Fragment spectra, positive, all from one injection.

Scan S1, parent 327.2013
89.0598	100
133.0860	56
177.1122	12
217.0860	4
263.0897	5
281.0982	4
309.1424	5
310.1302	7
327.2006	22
Likely heptaethylene glycol, OCCOCCOCCOCCOCCOCCOCCO or a close isomer (C14H30O8, [M+H]+). Estimated probability 0.70. Observed at 3.3 min.
Assigned peaks: 327.2006 = precursor; 177.1122 = C8H17O4+; 133.0860 = C6H13O3+; 89.0598 = C4H9O2+
Chance of each structure for C14H30O8 [M+H]+: heptaethylene glycol, OCCOCCOCCOCCOCCOCCOCCO, p=14%; other, p=86%

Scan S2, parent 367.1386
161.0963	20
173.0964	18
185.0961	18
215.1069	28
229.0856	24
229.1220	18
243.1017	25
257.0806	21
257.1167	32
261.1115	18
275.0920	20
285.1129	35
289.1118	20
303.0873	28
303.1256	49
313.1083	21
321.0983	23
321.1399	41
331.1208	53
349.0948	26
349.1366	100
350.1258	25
Likely formula C18H22O8 ([M+H]+, ion C18H23O8+). Estimated probability 0.95. Observed at 3.3 min.
Assigned peaks: 313.1083 = C18H17O5+; 303.0873 = C16H15O6+; 285.1129 = C17H17O4+; 275.0920 = C15H15O5+; 261.1115 = C15H17O4+; 257.1167 = C16H17O3+; 257.0806 = C15H13O4+; 243.1017 = C15H15O3+; 229.1220 = C15H17O2+; 229.0856 = C14H13O3+; 215.1069 = C14H15O2+; 185.0961 = C13H13O+; 173.0964 = C12H13O+; 161.0963 = C11H13O+

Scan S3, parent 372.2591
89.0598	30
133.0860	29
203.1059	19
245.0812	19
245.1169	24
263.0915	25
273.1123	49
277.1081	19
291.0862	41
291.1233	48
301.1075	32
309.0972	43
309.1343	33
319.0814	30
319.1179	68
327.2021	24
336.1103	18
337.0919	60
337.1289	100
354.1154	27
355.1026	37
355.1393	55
Ion formula probably C16H38NO8+. This scan alone may not settle the call. Some main peaks are unassigned, so the spectrum may be mixed. Observed at 3.3 min.

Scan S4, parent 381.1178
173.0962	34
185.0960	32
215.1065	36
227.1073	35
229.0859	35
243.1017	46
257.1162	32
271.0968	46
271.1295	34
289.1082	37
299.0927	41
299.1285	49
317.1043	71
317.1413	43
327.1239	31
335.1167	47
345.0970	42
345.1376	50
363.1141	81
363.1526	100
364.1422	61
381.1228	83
Likely formula C18H20O9 ([M+H]+, ion C18H21O9+). Estimated probability 0.79. Observed at 3.3 min.
Assigned peaks: 381.1228 = precursor; 345.0970 = C18H17O7+; 289.1082 = C16H17O5+; 271.0968 = C16H15O4+; 243.1017 = C15H15O3+; 229.0859 = C14H13O3+; 227.1073 = C15H15O2+; 215.1065 = C14H15O2+; 185.0960 = C13H13O+; 173.0962 = C12H13O+

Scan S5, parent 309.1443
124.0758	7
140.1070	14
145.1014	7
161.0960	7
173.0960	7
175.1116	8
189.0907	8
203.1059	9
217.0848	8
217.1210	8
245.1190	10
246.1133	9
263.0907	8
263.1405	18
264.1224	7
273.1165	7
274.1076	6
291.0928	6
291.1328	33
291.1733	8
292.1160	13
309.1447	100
The ion is C15H21N2O5+. Estimated probability 0.99. Observed at 3.5 min.
Assigned peaks: 309.1447 = precursor; 274.1076 = C15H16NO4+; 264.1224 = C14H18NO4+; 263.0907 = C14H15O5+; 246.1133 = C14H16NO3+; 203.1059 = C13H15O2+; 189.0907 = C12H13O2+; 175.1116 = C12H15O+; 173.0960 = C12H13O+; 161.0960 = C11H13O+; 145.1014 = C11H13+; 140.1070 = C8H14NO+; 124.0758 = C7H10NO+

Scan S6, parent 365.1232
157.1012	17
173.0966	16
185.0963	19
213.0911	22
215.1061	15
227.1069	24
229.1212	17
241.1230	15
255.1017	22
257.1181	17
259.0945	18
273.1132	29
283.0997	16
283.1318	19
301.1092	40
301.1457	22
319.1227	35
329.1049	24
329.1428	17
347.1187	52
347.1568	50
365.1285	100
Low-mass fragments fit 157.1012 C12H13+. Observed at 3.5 min.

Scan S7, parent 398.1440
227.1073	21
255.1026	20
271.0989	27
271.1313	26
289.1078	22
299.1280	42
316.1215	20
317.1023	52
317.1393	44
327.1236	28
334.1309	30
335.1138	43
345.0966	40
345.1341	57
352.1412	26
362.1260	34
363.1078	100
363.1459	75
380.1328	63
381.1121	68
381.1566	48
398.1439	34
The ion is C18H24NO9+. Observed at 3.5 min.

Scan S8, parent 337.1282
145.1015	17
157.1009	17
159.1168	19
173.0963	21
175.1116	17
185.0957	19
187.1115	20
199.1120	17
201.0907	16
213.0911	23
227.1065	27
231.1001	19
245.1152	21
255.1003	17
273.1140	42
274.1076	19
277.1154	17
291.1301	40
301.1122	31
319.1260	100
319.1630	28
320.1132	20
Low-mass fragments fit 159.1168 C12H15+, 157.1009 C12H13+, 145.1015 C11H13+. Observed at 3.5 min.

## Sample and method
Source given for the study: environmental samples
MS platform: Q Exactive
Study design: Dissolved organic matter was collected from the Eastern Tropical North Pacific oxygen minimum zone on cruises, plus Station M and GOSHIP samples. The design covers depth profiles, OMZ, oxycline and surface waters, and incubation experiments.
Extract: solid phase extraction (PPL), methanol
Material: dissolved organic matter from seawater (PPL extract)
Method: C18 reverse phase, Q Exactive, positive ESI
Title: Lab ETNP 2017 and 2018
